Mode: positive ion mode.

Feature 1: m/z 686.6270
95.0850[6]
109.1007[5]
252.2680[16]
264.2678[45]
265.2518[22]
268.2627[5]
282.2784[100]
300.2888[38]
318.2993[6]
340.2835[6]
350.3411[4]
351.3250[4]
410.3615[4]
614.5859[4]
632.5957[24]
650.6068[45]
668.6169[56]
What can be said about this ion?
A weak lead: Cer 41:0;O5, C41H83NO6, [M+H]+. tR 23.5 min.
Peak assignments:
668.6169 C41H82NO5+ (H2O lost)
650.6068 C41H80NO4+ (2 H2O lost)
632.5957 C41H78NO3+ (3 H2O lost)
614.5859 C41H76NO2+ (H8O4 lost)
351.3250 C23H43O2+
350.3411 C23H44NO+
340.2835 C20H38NO3+
318.2993 C18H40NO3+
300.2888 C18H38NO2+
282.2784 C18H36NO+
268.2627 C17H34NO+
265.2518 C18H33O+
264.2678 C18H34N+
252.2680 C17H34N+
109.1007 C8H13+
95.0850 C7H11+

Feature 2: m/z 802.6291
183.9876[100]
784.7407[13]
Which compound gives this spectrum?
Best ion formula, uncertain: C45H89NO8P+. tR 22.9 min.

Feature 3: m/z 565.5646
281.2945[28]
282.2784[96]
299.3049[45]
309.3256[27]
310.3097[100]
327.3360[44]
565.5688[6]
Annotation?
[M+H]+ of C36H72N2O2; probably N-[2-(hexadecanoylamino)ethyl]octadecanamide, CCCCCCCCCCCCCCCCCC(=O)NCCNC(=O)CCCCCCCCCCCCCCC or a near isomer. Likely class: Fatty Acyls. tR 23.2 min.
Candidates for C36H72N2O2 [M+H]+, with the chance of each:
N-[2-(hexadecanoylamino)ethyl]octadecanamide, CCCCCCCCCCCCCCCCCC(=O)NCCNC(=O)CCCCCCCCCCCCCCC 73%
not listed 27%
Peak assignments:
565.5688 precursor
327.3360 C20H43N2O+
310.3097 C20H40NO+
309.3256 C20H41N2+
299.3049 C18H39N2O+
282.2784 C18H36NO+
281.2945 C18H37N2+

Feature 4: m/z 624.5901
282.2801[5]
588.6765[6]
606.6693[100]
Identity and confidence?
Best ion formula, uncertain: C39H78NO4+. A better scan would help confirm this. tR 23.5 min.

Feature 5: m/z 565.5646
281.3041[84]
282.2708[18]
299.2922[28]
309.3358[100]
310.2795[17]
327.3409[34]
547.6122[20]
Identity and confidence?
Ion formula C36H73N2O2+; adduct and structure open. A better scan would help confirm this. Much of the strong signal is not assigned to this ion. tR 23.2 min.

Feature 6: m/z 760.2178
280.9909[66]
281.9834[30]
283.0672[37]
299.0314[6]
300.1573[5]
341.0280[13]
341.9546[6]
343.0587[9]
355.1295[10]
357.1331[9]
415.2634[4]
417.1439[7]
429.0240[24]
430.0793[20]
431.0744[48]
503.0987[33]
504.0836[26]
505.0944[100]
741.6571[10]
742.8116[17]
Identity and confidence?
Reads as siloxane background ion. A better scan would help confirm this. tR 23.2 min.

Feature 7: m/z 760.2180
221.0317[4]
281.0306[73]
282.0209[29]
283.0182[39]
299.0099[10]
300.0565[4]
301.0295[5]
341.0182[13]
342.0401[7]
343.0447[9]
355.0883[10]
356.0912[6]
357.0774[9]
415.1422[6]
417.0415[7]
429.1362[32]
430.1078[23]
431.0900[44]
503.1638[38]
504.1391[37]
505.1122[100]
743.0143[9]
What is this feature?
Reads as siloxane background ion. A better scan would help confirm this. tR 23.0 min.

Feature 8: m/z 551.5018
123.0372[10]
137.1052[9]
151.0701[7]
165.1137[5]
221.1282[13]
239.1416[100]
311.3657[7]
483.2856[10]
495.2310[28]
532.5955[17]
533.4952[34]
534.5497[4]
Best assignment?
Ion formula C35H67O4+; adduct and structure open. A better scan would help confirm this. tR 23.5 min.

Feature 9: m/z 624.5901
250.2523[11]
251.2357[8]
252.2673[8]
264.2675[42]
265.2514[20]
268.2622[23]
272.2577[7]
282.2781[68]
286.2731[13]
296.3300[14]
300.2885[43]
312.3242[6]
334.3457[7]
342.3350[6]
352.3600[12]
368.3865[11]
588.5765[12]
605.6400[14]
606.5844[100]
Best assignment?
Ion formula C39H78NO4+; adduct and structure open. tR 23.5 min.
Peak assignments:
368.3865 C24H50NO+
342.3350 C21H44NO2+
334.3457 C23H44N+
312.3242 C20H42NO+
300.2885 C18H38NO2+
296.3300 C20H42N+
286.2731 C17H36NO2+
282.2781 C18H36NO+
272.2577 C16H34NO2+
268.2622 C17H34NO+
265.2514 C18H33O+
264.2675 C18H34N+
252.2673 C17H34N+
251.2357 C17H31O+
250.2523 C17H32N+

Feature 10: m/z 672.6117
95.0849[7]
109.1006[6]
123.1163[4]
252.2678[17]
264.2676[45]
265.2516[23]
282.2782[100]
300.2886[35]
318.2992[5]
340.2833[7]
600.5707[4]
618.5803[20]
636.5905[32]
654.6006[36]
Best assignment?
A weak lead: Cer 40:0;O5, C40H81NO6, [M+H]+. tR 23.1 min.
Peak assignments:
654.6006 C40H80NO5+ (H2O lost)
636.5905 C40H78NO4+ (2 H2O lost)
618.5803 C40H76NO3+ (3 H2O lost)
600.5707 C40H74NO2+ (H8O4 lost)
340.2833 C20H38NO3+
318.2992 C18H40NO3+
300.2886 C18H38NO2+
282.2782 C18H36NO+
265.2516 C18H33O+
264.2676 C18H34N+
252.2678 C17H34N+
123.1163 C9H15+
109.1006 C8H13+
95.0849 C7H11+

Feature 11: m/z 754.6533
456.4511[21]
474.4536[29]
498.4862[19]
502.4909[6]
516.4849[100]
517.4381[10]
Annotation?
Ion formula C45H88NO7+; adduct and structure open. A better scan would help confirm this. tR 23.1 min.

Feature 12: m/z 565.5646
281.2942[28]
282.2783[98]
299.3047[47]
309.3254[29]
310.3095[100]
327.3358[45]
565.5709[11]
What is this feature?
[M+H]+ of C36H72N2O2; probably N-[2-(hexadecanoylamino)ethyl]octadecanamide, CCCCCCCCCCCCCCCCCC(=O)NCCNC(=O)CCCCCCCCCCCCCCC or a near isomer. Likely class: Fatty Acyls. tR 23.3 min.
Candidates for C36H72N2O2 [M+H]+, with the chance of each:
N-[2-(hexadecanoylamino)ethyl]octadecanamide, CCCCCCCCCCCCCCCCCC(=O)NCCNC(=O)CCCCCCCCCCCCCCC 73%
not listed 27%
Peak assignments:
565.5709 precursor
327.3358 C20H43N2O+
310.3095 C20H40NO+
309.3254 C20H41N2+
299.3047 C18H39N2O+
282.2783 C18H36NO+
281.2942 C18H37N2+

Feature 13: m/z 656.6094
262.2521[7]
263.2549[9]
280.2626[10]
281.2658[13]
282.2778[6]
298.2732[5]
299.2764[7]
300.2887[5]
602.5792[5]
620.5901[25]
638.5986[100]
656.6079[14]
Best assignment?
Neutral losses: H2O to 638.5986, 2 H2O to 620.5901. Formula: undetermined. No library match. tR 23.3 min.

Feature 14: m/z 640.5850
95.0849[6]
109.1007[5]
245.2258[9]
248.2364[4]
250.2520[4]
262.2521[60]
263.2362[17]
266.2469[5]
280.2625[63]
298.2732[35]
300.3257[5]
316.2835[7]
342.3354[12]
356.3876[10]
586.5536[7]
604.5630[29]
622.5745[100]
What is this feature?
A weak lead: Cer 39:1;O4, C39H77NO5, [M+H]+. tR 23.0 min.
Peak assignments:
622.5745 C39H76NO4+ (H2O lost)
604.5630 C39H74NO3+ (2 H2O lost)
586.5536 C39H72NO2+ (3 H2O lost)
356.3876 C23H50NO+
342.3354 C21H44NO2+
316.2835 C18H38NO3+
300.3257 C19H42NO+
298.2732 C18H36NO2+
280.2625 C18H34NO+
266.2469 C17H32NO+
263.2362 C18H31O+
262.2521 C18H32N+
250.2520 C17H32N+
248.2364 C17H30N+
245.2258 C18H29+
109.1007 C8H13+
95.0849 C7H11+

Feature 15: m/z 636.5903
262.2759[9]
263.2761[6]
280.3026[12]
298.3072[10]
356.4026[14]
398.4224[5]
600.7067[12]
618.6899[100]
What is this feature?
Ion formula C40H78NO4+; adduct and structure open. A better scan would help confirm this. Much of the strong signal is not assigned to this ion. tR 23.4 min.

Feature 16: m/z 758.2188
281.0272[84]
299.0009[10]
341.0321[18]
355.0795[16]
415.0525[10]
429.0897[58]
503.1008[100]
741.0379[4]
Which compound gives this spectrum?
Reads as siloxane background ion. A better scan would help confirm this. tR 23.0 min.

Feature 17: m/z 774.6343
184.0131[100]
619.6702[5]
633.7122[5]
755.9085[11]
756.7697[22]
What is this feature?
Best ion formula, uncertain: C44H89NO7P+. Likely class: Glycerophospholipids. A better scan would help confirm this. tR 23.3 min.

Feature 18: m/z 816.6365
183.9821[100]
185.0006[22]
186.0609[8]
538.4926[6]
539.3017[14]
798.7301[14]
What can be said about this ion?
Best ion formula, uncertain: C46H89NO8P+. What was isolated is the M+2 isotope of that ion. tR 23.0 min.

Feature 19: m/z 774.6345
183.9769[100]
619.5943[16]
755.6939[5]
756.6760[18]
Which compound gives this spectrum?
Best ion formula, uncertain: C44H89NO7P+. tR 23.0 min.

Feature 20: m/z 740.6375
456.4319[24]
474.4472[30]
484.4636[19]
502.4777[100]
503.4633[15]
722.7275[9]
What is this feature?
Ion formula C44H86NO7+; adduct and structure open. A better scan would help confirm this. tR 22.9 min.

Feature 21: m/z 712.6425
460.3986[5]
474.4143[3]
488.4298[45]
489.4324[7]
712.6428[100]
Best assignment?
Best ion formula, uncertain: C43H86NO6+. tR 22.9 min.
Peak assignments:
712.6428 precursor
488.4298 C28H58NO5+
474.4143 C27H56NO5+
460.3986 C26H54NO5+

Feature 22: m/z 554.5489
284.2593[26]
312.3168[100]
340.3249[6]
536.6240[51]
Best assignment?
Ion formula C35H72NO3+; adduct and structure open. A better scan would help confirm this. Much of the strong signal is not assigned to this ion. tR 23.3 min.

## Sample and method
Source given for the study: soil microbial community
Instrument: LTQ Orbitrap Velos Pro
Treatment: dry soil, no rewetting
Method: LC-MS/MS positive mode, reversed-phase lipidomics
Time: 0 min after wet-up
Material: arid grassland soil
Data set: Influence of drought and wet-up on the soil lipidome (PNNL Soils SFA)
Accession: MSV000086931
